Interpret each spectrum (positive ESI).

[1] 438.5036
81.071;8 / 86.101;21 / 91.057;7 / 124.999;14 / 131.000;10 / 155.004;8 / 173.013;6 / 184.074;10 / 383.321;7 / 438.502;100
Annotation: No confident formula. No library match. RT = 4.5 min

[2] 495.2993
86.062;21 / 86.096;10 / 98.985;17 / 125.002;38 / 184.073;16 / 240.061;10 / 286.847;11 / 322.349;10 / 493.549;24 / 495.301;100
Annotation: By mass alone: 86.096 C5H12N+, 86.062 C4H8NO+. No confident formula. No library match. RT = 4.8 min

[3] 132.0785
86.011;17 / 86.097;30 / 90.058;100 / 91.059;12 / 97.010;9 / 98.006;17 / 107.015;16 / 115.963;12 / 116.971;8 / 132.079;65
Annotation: Likely Creatine, CN(CC(=O)O)C(=N)N (C4H9N3O2, [M+H]+). Class: Carboxylic acids and derivatives. A better scan would help confirm this. RT = 4.9 min.
Chance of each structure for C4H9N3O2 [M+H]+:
Creatine, CN(CC(=O)O)C(=N)N 79%
none of these 21%
Annotated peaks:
90.058: C3H8NO2+ (CH2N2 lost)
132.079: precursor

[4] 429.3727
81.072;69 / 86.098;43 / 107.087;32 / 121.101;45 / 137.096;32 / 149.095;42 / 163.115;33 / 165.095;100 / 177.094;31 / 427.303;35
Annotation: By mass alone: 86.098 C5H12N+, 81.072 C6H9+. No confident formula. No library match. RT = 5.1 min

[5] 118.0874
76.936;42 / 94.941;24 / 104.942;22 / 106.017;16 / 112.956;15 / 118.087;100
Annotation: Best ion formula, uncertain: C5H12NO2+. RT = 5.5 min

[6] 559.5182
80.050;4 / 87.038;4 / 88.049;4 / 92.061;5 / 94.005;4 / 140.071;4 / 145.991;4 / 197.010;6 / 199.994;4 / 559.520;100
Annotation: The ion is C34H68N2NaO2+. This ion alone may not settle the call. RT = 5.5 min

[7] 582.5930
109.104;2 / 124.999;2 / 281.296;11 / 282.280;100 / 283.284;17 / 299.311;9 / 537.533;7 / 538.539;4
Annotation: Best ion formula, uncertain: C36H76N3O2+. RT = 5.5 min.
Chance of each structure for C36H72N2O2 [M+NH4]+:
N-[2-(hexadecanoylamino)ethyl]octadecanamide, CCCCCCCCCCCCCCCCCC(=O)NCCNC(=O)CCCCCCCCCCCCCCC 43%
none of these 57%
Annotated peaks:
281.296: C18H37N2+
282.280: C18H36NO+
299.311: C18H39N2O+

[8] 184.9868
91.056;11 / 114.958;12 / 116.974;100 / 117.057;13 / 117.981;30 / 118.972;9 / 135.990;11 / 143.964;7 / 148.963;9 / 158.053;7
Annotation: Reads as inorganic or metal-containing ion. A better scan would help confirm this. RT = 5.7 min

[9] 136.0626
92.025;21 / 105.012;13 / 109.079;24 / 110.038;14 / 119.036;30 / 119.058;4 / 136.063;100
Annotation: The ion is C5H6N5+. RT = 5.7 min

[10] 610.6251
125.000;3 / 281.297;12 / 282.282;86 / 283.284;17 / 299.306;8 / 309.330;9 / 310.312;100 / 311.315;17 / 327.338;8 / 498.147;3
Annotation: Candidate ion formulas, none certain: C38H80N3O2+ (75% of fragment height). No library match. RT = 5.8 min

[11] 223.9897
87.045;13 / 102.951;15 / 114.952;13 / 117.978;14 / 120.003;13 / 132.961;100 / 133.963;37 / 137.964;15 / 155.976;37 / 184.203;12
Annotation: Reads as inorganic or metal-containing ion. A better scan would help confirm this. RT = 6.1 min

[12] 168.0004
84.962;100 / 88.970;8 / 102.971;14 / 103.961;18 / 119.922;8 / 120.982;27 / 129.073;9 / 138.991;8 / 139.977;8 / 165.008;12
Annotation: Reads as inorganic or metal-containing ion. RT = 6.5 min

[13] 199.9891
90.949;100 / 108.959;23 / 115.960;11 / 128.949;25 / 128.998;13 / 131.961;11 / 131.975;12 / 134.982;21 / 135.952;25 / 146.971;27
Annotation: Reads as inorganic or metal-containing ion. A better scan would help confirm this. RT = 6.6 min

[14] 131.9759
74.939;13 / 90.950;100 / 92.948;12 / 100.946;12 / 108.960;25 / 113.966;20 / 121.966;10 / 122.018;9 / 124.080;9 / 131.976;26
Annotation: Reads as inorganic or metal-containing ion. A better scan would help confirm this. RT = 6.7 min

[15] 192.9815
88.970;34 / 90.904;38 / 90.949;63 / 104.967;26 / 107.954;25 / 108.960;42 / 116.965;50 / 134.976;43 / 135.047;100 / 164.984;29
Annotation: Reads as inorganic or metal-containing ion. A better scan would help confirm this. RT = 6.8 min

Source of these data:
Sample origin: Mus musculus
Acquired on: maXis
Material: heart tissue
Health: uninfected control
Project: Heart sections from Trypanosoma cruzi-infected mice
Keywords: Trypanosoma cruzi, Chagas disease, heart sections, cell culture, parasite, acute
MassIVE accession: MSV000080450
